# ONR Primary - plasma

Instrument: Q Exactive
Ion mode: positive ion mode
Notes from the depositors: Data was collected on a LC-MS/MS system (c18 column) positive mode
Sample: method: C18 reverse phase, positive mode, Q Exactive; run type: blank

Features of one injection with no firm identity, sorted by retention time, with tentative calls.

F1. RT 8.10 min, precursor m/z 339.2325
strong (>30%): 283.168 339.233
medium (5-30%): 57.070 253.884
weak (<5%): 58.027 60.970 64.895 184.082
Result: Tentative composition C23H31O2+. (p = 0.51).
Annotated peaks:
  339.233 C23H31O2+ (precursor)
  283.168 C19H23O2+ loss of C4H8
  57.070 C4H9+

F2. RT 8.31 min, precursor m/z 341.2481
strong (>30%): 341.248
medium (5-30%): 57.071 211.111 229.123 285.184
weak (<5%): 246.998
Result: C23H33O2+; most likely C23H32O2 as [M+H]+. No structure assigned. (p = 0.84).
Annotated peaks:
  341.248 C23H33O2+ (precursor)
  285.184 C19H25O2+ loss of C4H8
  229.123 C15H17O2+
  211.111 C15H15O+
  57.071 C4H9+

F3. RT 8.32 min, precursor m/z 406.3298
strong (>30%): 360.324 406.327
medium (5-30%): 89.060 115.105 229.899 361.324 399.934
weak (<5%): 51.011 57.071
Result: Formula candidates: C25H44NO3+ (score 0.62, explains 56%). The first would be C25H43NO3 as [M+H]+. Neutral losses: CH2O2 to 360.324. Small ions: 89.060 C4H9O2+.

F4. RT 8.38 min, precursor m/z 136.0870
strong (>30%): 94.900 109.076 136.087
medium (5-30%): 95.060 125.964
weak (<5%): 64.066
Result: C7H10N3+; most likely C7H9N3 as [M+H]+. No structure assigned. (p = 0.89).
Annotated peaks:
  136.087 C7H10N3+ (precursor)
  109.076 C6H9N2+ loss of HCN
  95.060 C5H7N2+ loss of C2H3N
Chance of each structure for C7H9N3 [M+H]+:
  6,7-dihydro-5H-cyclopenta[d]pyrimidin-4-amine, Nc1ncnc2c1CCC2, p=0.29
  [5-[(Z)-prop-1-enyl]pyrazol-1-yl]methanimine, CC=Cc1ccnn1C=N, p=0.06
  other, p=0.65

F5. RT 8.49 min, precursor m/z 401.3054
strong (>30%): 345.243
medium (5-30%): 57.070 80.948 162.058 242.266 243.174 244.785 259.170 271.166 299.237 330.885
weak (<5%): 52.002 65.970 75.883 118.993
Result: C26H41O3+; most likely C26H40O3 as [M+H]+. No structure assigned. (p = 0.80).
Annotated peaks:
  345.243 C22H33O3+ loss of C4H8
  299.237 C21H31O+
  259.170 C17H23O2+
  243.174 C17H23O+
  57.070 C4H9+
Chance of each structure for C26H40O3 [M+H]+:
  CC(C)(C)Cc1cc(C(=O)C(C)(C)C)c(C(=O)C(C)(C)C)c(C(=O)C(C)(C)C)c1, p=0.12
  other, p=0.88

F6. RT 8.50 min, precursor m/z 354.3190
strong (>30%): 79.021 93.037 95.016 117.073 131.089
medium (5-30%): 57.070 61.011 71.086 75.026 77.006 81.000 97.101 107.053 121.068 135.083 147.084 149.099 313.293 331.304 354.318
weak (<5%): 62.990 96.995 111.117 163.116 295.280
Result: Small ions: 97.101 C7H13+, 71.086 C5H11+, 57.070 C4H9+.

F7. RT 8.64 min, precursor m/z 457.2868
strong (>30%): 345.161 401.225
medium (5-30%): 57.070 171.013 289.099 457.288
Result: C28H42O3P+; most likely C28H41O3P as [M+H]+. No structure assigned. (p = 0.71).
Annotated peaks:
  457.288 C28H42O3P+ (precursor)
  401.225 C24H34O3P+ loss of C4H8
  345.161 C20H26O3P+
  289.099 C16H18O3P+
  57.070 C4H9+
Chance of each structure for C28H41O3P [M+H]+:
  CC(C)(C)c1cc(C(C)(C)C)c2op(O)oc3c(C(C)(C)C)cc(C(C)(C)C)cc3c2c1, p=0.27
  other, p=0.73

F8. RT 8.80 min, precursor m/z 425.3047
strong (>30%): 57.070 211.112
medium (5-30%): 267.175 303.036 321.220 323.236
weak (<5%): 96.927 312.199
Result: Tentative composition C28H41O3+. (p = 0.57).
Annotated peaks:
  323.236 C23H31O+
  321.220 C23H29O+
  267.175 C19H23O+
  211.112 C15H15O+
  57.070 C4H9+
